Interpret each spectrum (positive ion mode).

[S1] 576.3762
Tall (30-100%)	479.3938 [C26H55O7+ loss of H3NO3S], 133.0859, 89.0602 [C4H9O2+]
Medium (5-30%)	496.4199, 480.3969, 285.2784 [C18H37O2+], 283.1747 [C12H27O7+], 177.1119, 85.1017 [C6H13+]
Short (0-5%)	329.3045, 134.0892, 117.0912, 97.1016 [C7H13+], 90.0634
ID: Tentatively CCCCCCCCCCCCCCOCCOCCOCCOCCOCCOCCOS(=O)(=O)O or a related isomer (C26H54O10S, [M+NH4]+). Likely class: Organic sulfuric acids and derivatives. Confidence 0.54. RT 361 s.
Candidates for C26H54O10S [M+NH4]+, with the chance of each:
- CCCCCCCCCCCCCCOCCOCCOCCOCCOCCOCCOS(=O)(=O)O 0.54
- other 0.46

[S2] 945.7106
Tall (30-100%)	311.2939 [C20H39O2+], 173.1535 [C10H21O2+], 117.0912 [C6H13O2+], 115.1119 [C7H15O+], 89.0602 [C4H9O2+]
Medium (5-30%)	848.6283, 447.3461 [C28H47O4+], 312.2970, 175.1328 [C9H19O3+], 174.1567, 133.0859, 115.0755 [C6H11O2+], 101.0964 [C6H13O+], 87.0445 [C4H7O2+]
ID: Best ion formula, uncertain: C49H101O16+. Another ion of the same compound would help confirm this. Confidence 0.57. RT 362 s.

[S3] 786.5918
Tall (30-100%)	311.2939 [C20H39O2+]
Medium (5-30%)	312.2972, 133.0859, 89.0602 [C4H9O2+]
Short (0-5%)	355.3199, 313.3006, 177.1119, 117.0911, 87.0445, 85.1017
ID: Tentatively CCCCCCCCCCCCCCCCCC(=O)OCCOCCOCCOCCOCCOCCOCCOCCOCCOCCOCCO or a related isomer (C40H80O13, [M+NH4]+). Confidence 0.68. RT 361 s.
Candidates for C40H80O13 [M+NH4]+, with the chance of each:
- CCCCCCCCCCCCCCCCCC(=O)OCCOCCOCCOCCOCCOCCOCCOCCOCCOCCOCCO 0.68
- other 0.32

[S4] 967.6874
Tall (30-100%)	967.6888 [C49H100NaO16+ precursor]
Short (0-5%)	312.2983, 311.2939 [C20H39O2+], 309.2794 [C20H37O2+], 177.1119, 174.1569, 173.1533 [C10H21O2+], 133.0859, 117.0912 [C6H13O2+], 115.1119 [C7H15O+], 115.0757 [C6H11O2+], 89.0601 [C4H9O2+], 87.0445 [C4H7O2+]
ID: Best ion formula, uncertain: C49H100NaO16+. Another ion of the same compound would help confirm this. Confidence 0.69. RT 362 s.

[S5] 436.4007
Tall (30-100%)	195.1226 [C8H19O5+], 133.0860, 89.0602
Medium (5-30%)	420.3760, 419.3727 [C24H51O5+ loss of NH3], 391.3415 [C22H47O5+ loss of C2H7N], 177.1120, 151.0963 [C6H15O4+], 107.0706 [C4H11O3+], 85.1017 [C6H13+]
Short (0-5%)	196.1259, 97.1015 [C7H13+], 90.0635, 83.0860
ID: Likely formula C24H50O5 ([M+NH4]+, ion C24H54NO5+). Confidence 0.82. RT 363 s.
Candidates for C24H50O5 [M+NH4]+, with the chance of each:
- 2-[2-[2-(2-hexadecoxyethoxy)ethoxy]ethoxy]ethanol, CCCCCCCCCCCCCCCCOCCOCCOCCOCCO 0.50
- other 0.50

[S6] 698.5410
Tall (30-100%)	311.2940 [C20H39O2+]
Medium (5-30%)	312.2973, 133.0859, 89.0602 [C4H9O2+]
Short (0-5%)	313.3008, 177.1119, 87.0445, 85.1017
ID: Likely CCCCCCCCCCCCCCCCCC(=O)OCCOCCOCCOCCOCCOCCOCCOCCOCCO or a close isomer (C36H72O11, [M+NH4]+). Likely class: Fatty Acyls. Confidence 0.74. RT 363 s.
Candidates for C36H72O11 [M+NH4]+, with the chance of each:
- CCCCCCCCCCCCCCCCCC(=O)OCCOCCOCCOCCOCCOCCOCCOCCOCCO 0.74
- other 0.26

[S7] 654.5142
Tall (30-100%)	311.2940 [C20H39O2+]
Medium (5-30%)	312.2973, 133.0859, 89.0602
Short (0-5%)	313.3009, 177.1120, 87.0445, 85.1017
ID: Likely CCCCCCCCCCCCCCCCCC(=O)OCCOCCOCCOCCOCCOCCOCCOCCO or a close isomer (C34H68O10, [M+NH4]+). Confidence 0.74. RT 362 s.
Candidates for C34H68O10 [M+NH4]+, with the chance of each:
- CCCCCCCCCCCCCCCCCC(=O)OCCOCCOCCOCCOCCOCCOCCOCCO 0.74
- other 0.26

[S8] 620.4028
Tall (30-100%)	523.4200 [C28H59O8+ loss of H3NO3S], 133.0859, 89.0602 [C4H9O2+]
Medium (5-30%)	541.4499, 540.4462, 524.4234, 329.3044 [C20H41O3+], 327.2008, 285.2782 [C18H37O2+], 177.1120, 117.0911 [C6H13O2+], 97.1015 [C7H13+], 85.1017 [C6H13+]
Short (0-5%)	87.0445 [C4H7O2+]
ID: Likely CCCCCCCCCCCCCCOCCOCCOCCOCCOCCOCCOCCOS(=O)(=O)O or a close isomer (C28H58O11S, [M+NH4]+). Likely class: Organic sulfuric acids and derivatives. Confidence 0.71. RT 363 s.
Candidates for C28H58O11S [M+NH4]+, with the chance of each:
- CCCCCCCCCCCCCCOCCOCCOCCOCCOCCOCCOCCOS(=O)(=O)O 0.71
- other 0.29

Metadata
Source given for the study: environmental samples
Instrument: Q Exactive
Preparation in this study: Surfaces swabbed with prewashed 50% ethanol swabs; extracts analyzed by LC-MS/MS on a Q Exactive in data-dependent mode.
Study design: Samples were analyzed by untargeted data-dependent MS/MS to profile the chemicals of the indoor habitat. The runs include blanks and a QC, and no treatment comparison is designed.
Material: surface swab
Extract: 50% ethanol swab
Setting: roommates apartment
Dataset: MS Human Habitat Group 4
Keywords: Room, floor, furniture, environment
